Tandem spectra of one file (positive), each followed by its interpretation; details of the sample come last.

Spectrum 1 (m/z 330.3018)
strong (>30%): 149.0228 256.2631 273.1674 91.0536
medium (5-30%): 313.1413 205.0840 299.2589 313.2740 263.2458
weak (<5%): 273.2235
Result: Best ion formula, uncertain: C19H40NO3+. It comes off at 2.5 min.

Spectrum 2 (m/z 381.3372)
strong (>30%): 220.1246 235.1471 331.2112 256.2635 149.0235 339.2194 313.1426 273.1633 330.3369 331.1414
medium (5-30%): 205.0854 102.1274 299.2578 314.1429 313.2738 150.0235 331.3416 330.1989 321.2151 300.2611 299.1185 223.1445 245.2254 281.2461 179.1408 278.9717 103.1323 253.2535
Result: Mass differences fit C5H8 to 313.2738. Small ions: 102.1274 C6H16N+. No formula scored well. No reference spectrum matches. It comes off at 2.5 min.

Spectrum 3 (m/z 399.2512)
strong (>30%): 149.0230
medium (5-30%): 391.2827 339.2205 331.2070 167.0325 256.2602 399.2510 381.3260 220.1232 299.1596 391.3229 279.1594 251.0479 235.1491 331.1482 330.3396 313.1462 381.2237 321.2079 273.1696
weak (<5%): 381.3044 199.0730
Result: Best ion formula, uncertain: C18H40O7P+. The call may need more than this one scan. It comes off at 2.5 min.

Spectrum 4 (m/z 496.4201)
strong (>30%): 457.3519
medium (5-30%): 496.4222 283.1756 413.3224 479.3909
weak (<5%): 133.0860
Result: C26H58NO7+; most likely C26H54O7 as [M+NH4]+. No structure assigned. Much of the strong signal is not assigned to this ion. It comes off at 2.5 min.

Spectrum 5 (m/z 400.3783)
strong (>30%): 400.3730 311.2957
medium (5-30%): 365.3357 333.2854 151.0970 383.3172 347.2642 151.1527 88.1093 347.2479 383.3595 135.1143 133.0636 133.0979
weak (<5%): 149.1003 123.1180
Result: Ranked ion formulas (unconfirmed): C24H50NO3+, score 0.15. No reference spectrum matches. It comes off at 2.7 min.

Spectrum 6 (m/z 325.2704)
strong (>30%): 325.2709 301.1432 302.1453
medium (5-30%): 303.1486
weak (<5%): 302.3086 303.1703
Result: Best ion formula, uncertain: C18H38NaO3+. Another ion of the same compound would help confirm this. It comes off at 2.7 min.

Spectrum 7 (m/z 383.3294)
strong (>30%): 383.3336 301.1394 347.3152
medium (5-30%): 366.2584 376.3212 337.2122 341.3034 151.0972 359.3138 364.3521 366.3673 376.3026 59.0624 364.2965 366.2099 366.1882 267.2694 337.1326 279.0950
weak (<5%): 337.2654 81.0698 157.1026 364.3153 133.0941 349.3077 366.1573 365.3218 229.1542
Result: Best ion formula, uncertain: C27H43O+. The call may need more than this one scan. Much of the strong signal is not assigned to this ion. It comes off at 2.8 min.

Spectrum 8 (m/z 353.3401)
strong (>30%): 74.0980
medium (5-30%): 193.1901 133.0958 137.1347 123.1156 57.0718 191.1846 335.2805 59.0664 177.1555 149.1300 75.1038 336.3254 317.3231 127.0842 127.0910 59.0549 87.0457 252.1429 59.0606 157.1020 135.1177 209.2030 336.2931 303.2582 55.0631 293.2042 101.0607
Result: Small ions: 135.1177 C10H15+, 133.0958 C5H13N2O2+, 101.0607 C5H9O2+, 59.0606 C2H7N2+. No formula scored well. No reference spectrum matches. It comes off at 2.8 min.

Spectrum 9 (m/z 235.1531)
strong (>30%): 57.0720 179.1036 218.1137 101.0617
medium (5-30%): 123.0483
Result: Best ion formula, uncertain: C11H23O5+. The call may need more than this one scan. It comes off at 2.8 min.

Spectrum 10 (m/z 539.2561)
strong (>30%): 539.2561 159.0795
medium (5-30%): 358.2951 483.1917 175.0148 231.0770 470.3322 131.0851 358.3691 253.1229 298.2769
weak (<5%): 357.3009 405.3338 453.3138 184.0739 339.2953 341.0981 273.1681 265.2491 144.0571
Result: Mass differences fit C4H8 to 483.1917. Small ions: 131.0851 C10H11+. No formula scored well. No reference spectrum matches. It comes off at 2.9 min.

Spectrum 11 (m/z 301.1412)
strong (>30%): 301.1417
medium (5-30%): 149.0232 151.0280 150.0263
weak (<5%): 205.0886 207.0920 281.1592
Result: C16H22NaO4+; most likely C16H22O4 as [M+Na]+. No structure assigned. (p = 0.99). It comes off at 2.9 min.
Peaks: 149.0232 C8H5O3+; 301.1417 C16H22NaO4+ (precursor)
Ranked candidates for C16H22O4 [M+Na]+: Dibutyl phthalate, CCCCOC(=O)c1ccccc1C(=O)OCCCC (0.30); Diisobutyl phthalate, CC(C)COC(=O)c1ccccc1C(=O)OCC(C)C (0.11); Dibutyl terephthalate, CCCCOC(=O)c1ccc(C(=O)OCCCC)cc1 (0.08); not listed (0.51)

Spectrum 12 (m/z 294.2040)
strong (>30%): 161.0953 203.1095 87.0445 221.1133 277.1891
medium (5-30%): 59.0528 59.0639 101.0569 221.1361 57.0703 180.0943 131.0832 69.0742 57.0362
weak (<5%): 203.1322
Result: Small ions: 87.0445 C4H7O2+, 57.0703 C4H9+. No formula scored well. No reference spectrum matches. It comes off at 2.9 min.

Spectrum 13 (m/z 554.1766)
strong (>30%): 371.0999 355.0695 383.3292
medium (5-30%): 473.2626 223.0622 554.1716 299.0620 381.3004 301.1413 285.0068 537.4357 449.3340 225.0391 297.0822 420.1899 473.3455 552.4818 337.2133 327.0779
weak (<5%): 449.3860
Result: Tentatively Aseripide, CC(C(=O)O)c1cccc(NC(=O)NCC(=O)N2C(C(=O)OC(C)(C)C)CSC2c2ccccc2F)c1 or a related isomer (C26H30FN3O6S, [M+Na]+). (p = 0.52). It comes off at 2.9 min.
Ranked candidates for C26H30FN3O6S [M+Na]+: Aseripide, CC(C(=O)O)c1cccc(NC(=O)NCC(=O)N2C(C(=O)OC(C)(C)C)CSC2c2ccccc2F)c1 (0.52); not listed (0.48)

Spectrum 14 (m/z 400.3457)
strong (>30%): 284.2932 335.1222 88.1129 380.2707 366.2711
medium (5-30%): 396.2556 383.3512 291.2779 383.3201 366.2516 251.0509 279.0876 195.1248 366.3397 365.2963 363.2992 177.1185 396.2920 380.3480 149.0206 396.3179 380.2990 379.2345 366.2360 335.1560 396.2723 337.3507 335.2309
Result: Mass differences fit NH3 to 383.3201. Small ions: 88.1129 C5H14N+. No formula scored well. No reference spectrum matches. It comes off at 3.0 min.

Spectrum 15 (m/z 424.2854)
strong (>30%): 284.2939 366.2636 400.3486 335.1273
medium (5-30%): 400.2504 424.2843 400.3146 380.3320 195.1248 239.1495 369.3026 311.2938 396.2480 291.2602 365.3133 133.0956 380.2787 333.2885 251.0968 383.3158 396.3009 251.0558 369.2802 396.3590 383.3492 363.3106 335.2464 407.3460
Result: Best ion formula, uncertain: C27H38NO3+. This scan alone may not settle the call. Much of the strong signal is not assigned to this ion. It comes off at 3.0 min.

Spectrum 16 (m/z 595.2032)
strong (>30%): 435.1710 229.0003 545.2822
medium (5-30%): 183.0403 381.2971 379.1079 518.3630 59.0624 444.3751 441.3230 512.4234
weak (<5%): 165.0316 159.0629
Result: Reads as siloxane background ion. This scan alone may not settle the call. (p = 0.93). It comes off at 3.0 min.

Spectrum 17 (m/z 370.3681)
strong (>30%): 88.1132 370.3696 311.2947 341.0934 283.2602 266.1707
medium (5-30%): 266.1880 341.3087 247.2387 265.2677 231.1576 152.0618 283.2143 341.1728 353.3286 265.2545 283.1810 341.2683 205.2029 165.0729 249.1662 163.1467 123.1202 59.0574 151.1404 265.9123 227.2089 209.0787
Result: Best ion formula, uncertain: C23H48NO2+. Much of the strong signal is not assigned to this ion. It comes off at 3.0 min.

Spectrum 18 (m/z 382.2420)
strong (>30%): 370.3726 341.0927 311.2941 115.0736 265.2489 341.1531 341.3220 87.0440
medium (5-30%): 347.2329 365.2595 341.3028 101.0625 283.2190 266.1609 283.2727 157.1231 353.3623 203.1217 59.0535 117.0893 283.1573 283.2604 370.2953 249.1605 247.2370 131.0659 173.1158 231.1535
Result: Small ions: 157.1231 C9H17O2+, 87.0440 C4H7O2+. No formula scored well. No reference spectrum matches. It comes off at 3.0 min.

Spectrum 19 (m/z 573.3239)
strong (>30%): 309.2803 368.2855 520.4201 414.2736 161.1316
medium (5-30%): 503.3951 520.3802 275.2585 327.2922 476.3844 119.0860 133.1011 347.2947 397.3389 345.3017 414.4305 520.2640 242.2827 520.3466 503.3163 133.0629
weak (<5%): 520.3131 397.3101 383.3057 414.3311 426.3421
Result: Small ions: 133.1011 C10H13+, 119.0860 C9H11+. No formula scored well. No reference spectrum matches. It comes off at 3.1 min.

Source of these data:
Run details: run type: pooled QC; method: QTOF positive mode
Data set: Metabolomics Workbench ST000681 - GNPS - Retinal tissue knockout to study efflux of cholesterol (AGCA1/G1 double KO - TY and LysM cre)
